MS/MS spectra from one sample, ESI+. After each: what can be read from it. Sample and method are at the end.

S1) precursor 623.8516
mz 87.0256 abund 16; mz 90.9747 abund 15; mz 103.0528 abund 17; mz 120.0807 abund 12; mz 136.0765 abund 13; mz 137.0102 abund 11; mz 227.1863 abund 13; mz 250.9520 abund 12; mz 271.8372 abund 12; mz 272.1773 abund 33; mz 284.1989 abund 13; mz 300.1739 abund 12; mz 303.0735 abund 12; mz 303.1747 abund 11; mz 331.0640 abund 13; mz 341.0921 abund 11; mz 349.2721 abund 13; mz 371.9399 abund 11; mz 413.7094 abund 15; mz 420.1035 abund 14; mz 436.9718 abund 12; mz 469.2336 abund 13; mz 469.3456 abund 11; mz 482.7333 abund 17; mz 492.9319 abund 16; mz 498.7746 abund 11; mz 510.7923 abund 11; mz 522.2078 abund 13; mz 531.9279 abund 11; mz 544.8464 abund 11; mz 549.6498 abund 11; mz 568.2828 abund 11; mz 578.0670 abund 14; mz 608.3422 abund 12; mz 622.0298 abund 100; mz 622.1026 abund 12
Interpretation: By mass alone: 136.0765 C8H10NO+, 120.0807 C8H10N+. Eluted at 4.5 min.

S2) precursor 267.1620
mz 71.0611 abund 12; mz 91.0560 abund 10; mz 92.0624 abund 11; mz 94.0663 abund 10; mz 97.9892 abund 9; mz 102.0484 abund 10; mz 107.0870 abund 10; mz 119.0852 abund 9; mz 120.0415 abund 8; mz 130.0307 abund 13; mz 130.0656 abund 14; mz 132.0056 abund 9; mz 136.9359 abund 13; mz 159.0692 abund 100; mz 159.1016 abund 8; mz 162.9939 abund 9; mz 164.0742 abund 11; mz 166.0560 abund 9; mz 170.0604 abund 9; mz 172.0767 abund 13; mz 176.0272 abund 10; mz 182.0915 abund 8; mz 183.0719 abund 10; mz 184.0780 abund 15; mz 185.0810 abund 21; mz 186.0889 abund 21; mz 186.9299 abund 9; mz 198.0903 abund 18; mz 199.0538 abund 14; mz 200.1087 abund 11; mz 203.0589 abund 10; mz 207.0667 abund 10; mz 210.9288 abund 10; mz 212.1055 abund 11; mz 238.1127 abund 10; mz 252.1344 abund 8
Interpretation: By mass alone: 130.0656 C9H8N+, 119.0852 C9H11+, 71.0611 C3H7N2+. Eluted at 5.7 min.

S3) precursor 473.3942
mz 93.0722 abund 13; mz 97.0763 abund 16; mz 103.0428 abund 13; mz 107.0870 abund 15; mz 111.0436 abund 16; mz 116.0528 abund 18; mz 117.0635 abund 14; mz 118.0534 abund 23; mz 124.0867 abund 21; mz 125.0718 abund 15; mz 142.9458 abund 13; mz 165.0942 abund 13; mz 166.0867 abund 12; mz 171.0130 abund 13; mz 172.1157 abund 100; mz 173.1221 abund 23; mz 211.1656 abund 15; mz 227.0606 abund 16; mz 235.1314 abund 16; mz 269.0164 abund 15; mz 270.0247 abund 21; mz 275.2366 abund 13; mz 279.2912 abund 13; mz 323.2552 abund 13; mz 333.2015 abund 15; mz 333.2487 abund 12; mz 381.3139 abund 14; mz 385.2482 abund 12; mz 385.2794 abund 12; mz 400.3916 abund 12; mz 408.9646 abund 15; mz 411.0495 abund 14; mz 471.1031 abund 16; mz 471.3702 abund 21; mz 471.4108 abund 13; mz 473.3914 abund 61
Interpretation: By mass alone: 125.0718 C6H9N2O+, 97.0763 C5H9N2+. Eluted at 10.7 min.

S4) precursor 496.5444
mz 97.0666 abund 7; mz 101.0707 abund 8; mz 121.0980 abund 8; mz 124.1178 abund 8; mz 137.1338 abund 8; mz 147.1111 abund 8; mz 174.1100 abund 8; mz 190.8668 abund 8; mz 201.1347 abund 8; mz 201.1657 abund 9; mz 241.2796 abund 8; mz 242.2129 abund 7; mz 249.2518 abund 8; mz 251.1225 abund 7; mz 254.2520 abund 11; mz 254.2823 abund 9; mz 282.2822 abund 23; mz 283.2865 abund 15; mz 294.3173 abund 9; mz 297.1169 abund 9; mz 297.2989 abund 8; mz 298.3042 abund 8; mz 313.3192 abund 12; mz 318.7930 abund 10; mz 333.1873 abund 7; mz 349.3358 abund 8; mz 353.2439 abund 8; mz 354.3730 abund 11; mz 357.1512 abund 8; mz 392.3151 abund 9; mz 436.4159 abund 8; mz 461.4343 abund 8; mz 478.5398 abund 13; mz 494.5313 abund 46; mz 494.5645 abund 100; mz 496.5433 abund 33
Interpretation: Tentative composition C33H70NO+. Eluted at 11.3 min.

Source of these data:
Organism or sample type: Pseudomonas aeruginosa
Mass spectrometer: maXis
Sample metadata: strain: PACF08; treatment: bicarbonate
Title: Bicarbonate and Pseudomonas 3D
Accession: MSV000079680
